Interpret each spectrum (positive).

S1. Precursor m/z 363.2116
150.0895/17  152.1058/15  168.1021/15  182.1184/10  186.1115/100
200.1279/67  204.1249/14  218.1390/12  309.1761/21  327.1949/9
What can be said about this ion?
C16H31N2O7+; most likely C16H30N2O7 as [M+H]+. No structure assigned. Confidence 0.87. Retention 72 s.
Annotated peaks: 152.1058: C9H14NO+; 168.1021: C9H14NO2+; 186.1115: C9H16NO3+; 200.1279: C10H18NO3+; 218.1390: C10H20NO4+

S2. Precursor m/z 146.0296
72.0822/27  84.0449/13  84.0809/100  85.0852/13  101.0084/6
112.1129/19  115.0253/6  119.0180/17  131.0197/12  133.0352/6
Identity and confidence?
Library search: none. No formula scored well. Neutral losses: HCN to 119.0180. Retention 14 s.

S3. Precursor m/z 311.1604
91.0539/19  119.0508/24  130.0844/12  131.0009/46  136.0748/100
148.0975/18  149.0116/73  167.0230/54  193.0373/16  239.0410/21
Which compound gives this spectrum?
C15H23N2O5+; most likely C15H22N2O5 as [M+H]+. No structure assigned. Retention 105 s.

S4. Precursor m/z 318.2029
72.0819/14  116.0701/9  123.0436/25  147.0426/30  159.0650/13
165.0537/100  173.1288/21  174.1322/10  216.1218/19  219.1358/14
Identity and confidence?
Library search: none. No formula scored well. Low-mass fragments fit 159.0650 C7H11O4+, 123.0436 C7H7O2+, 116.0701 C5H10NO2+. Retention 89 s.

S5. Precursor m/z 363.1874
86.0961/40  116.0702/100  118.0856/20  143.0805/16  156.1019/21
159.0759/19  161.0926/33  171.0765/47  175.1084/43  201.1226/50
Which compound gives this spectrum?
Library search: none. Candidate ion formulas, none certain: C14H27N4O7+, score 0.10. Low-mass fragments fit 171.0765 C7H11N2O3+, 159.0759 C6H11N2O3+, 156.1019 C8H14NO2+, 118.0856 C5H12NO2+, 116.0702 C5H10NO2+, 86.0961 C5H12N+. Possible markers: 86.0961 (leucine or isoleucine immonium). Retention 29 s.

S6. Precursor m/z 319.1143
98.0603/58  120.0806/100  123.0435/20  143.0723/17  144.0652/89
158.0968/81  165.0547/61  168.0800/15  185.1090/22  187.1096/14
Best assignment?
Best ion formula, uncertain: C12H19N2O8+. This scan alone may not settle the call. Confidence 0.80. Retention 68 s.
Annotated peaks: 98.0603: C5H8NO+; 120.0806: C8H10N+; 123.0435: C7H7O2+; 143.0723: C10H9N+•; 144.0652: C6H10NO3+; 158.0968: C11H12N+; 165.0547: C9H9O3+

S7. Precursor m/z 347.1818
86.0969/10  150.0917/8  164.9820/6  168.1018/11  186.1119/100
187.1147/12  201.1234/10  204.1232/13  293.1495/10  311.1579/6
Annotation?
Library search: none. Candidate ion formulas, none certain: C15H27N2O7+, score 0.23. Neutral losses: 3 H2O to 293.1495. Low-mass fragments fit 168.1018 C9H14NO2+. Retention 43 s.

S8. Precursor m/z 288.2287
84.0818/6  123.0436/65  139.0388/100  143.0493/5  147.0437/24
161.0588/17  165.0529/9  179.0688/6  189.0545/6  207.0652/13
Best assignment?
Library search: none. No formula scored well. Retention 103 s.

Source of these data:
Source given for the study: food metagenome
Acquired on: maXis
Material: food and beverage
Method: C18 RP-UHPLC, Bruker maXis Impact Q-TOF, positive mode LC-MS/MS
Extract: ethanol
Study: Global Foodomics dataset 3500
Tags: food
